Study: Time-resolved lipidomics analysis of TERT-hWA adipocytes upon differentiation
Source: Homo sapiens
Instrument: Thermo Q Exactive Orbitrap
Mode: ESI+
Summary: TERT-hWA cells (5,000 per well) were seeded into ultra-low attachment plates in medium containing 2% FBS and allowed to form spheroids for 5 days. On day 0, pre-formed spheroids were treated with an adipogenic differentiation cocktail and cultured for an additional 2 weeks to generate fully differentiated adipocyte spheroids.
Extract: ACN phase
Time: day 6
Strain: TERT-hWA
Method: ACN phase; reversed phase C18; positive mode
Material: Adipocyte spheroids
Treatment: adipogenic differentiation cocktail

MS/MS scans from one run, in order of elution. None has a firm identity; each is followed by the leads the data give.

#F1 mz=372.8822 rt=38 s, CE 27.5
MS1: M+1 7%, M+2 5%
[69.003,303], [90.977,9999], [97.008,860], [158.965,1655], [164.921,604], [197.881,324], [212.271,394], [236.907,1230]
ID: Reads as inorganic or metal-containing ion.

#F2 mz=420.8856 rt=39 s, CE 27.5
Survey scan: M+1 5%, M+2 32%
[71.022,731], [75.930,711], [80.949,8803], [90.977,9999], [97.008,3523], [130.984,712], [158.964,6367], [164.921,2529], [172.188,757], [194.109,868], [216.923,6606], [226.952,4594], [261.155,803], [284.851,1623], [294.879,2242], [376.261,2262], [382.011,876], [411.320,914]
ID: Reads as inorganic or metal-containing ion.

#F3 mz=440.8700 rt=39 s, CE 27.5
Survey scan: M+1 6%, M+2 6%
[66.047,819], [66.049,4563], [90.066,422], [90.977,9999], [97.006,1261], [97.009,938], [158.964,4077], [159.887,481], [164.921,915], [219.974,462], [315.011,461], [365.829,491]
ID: Reads as inorganic or metal-containing ion.

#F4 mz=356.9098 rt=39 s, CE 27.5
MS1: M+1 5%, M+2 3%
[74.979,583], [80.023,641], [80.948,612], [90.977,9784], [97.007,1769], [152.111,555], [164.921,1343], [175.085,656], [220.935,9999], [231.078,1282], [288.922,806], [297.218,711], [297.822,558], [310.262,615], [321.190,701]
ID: Reads as inorganic or metal-containing ion. A better scan would help confirm this.

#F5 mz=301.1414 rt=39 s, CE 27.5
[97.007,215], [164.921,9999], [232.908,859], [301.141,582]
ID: Ion formula C16H22NaO4+; adduct and structure open. This ion alone may not settle the call. Much of the strong signal is not assigned to this ion. The spectrum may be mixed.

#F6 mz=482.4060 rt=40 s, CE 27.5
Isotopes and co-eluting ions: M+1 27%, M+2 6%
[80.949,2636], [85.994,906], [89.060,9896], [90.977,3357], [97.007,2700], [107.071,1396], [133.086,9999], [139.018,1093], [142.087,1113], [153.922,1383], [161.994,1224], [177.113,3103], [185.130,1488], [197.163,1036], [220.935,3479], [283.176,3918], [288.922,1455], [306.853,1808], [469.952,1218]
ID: Ion C25H56NO7+, likely [M+NH4]+ of C25H52O7; structure open. Class: Organooxygen compounds.
Candidates for C25H52O7 [M+NH4]+, with the chance of each: 33% CCCCCCCCCCCCCOCCOCCOCCOCCOCCOCCO; 4% CCCCCCCCCCCC(C)OCCOCCOCCOCCOCCOCCO (in silico); 63% other
Annotated peaks: 107.071 = C4H11O3+; 283.176 = C12H27O7+

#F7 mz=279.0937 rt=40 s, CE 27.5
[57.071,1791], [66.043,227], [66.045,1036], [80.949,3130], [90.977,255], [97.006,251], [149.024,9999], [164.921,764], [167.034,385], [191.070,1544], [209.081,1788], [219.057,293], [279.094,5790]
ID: Tentative composition C18H16OP+. Much of the strong signal is not assigned to this ion. The spectrum may be mixed.

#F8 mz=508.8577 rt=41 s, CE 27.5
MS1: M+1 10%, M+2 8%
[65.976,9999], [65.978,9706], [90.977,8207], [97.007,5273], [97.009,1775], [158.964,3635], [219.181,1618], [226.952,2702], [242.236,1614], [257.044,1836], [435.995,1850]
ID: Reads as inorganic or metal-containing ion. A better scan would help confirm this.

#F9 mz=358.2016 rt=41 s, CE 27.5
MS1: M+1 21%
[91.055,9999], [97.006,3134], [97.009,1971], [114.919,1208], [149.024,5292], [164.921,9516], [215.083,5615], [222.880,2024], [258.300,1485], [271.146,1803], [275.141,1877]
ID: Tentative composition C21H28NO4+. A better scan would help confirm this. Much of the strong signal is not assigned to this ion.

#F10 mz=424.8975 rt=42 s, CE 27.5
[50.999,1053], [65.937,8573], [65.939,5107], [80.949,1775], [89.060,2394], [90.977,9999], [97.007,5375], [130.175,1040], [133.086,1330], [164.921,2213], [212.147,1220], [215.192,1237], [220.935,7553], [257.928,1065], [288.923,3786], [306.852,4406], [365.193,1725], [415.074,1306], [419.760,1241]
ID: Reads as inorganic or metal-containing ion. The spectrum may be mixed.

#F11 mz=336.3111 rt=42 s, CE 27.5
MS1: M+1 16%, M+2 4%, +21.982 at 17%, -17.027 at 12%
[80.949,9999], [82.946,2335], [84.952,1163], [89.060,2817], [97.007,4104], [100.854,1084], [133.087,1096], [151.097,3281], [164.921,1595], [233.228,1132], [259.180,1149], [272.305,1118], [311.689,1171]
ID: Tentative composition C18H42NO4+. A better scan would help confirm this. Much of the strong signal is not assigned to this ion.

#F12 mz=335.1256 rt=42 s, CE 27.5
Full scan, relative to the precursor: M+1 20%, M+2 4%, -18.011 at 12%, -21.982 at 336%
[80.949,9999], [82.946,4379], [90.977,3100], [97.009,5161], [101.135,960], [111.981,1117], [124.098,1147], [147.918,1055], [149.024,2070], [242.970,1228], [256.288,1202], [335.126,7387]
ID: Ion formula C19H20NaO4+; adduct and structure open. This ion alone may not settle the call. Much of the strong signal is not assigned to this ion.

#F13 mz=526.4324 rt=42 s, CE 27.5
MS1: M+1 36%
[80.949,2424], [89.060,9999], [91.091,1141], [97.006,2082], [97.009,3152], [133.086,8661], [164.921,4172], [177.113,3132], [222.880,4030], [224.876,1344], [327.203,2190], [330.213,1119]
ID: Ion C27H60NO8+, likely [M+NH4]+ of C27H56O8; structure open. A better scan would help confirm this.
Candidates for C27H56O8 [M+NH4]+, with the chance of each: 32% CCCCCCCCCCCCCOCCOCCOCCOCCOCCOCCOCCO; 4% CC(C)CCCCCCCCCCOCCOCCOCCOCCOCCOCCOCCO; 64% other
Annotated peaks: 327.203 = C14H31O8+

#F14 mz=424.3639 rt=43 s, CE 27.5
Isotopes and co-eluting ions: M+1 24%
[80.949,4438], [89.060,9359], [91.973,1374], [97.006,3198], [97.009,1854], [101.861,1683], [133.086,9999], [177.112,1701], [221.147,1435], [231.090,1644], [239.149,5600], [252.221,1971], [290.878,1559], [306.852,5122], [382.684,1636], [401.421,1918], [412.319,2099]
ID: Likely Laureth-5, CCCCCCCCCCCCOCCOCCOCCOCCOCCO or a close isomer (C22H46O6, [M+NH4]+).

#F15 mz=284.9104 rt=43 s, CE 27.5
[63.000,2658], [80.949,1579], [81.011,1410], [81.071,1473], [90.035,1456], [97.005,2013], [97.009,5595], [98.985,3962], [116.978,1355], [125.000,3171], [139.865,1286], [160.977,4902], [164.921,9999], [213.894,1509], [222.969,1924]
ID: Reads as inorganic or metal-containing ion. The spectrum may be mixed.

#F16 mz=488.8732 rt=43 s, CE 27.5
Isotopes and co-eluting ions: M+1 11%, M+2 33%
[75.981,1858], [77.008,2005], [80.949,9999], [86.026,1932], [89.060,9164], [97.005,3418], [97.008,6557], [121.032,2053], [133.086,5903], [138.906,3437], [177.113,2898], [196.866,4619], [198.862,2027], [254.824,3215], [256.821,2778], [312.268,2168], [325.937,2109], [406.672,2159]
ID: Reads as inorganic or metal-containing ion. A better scan would help confirm this.
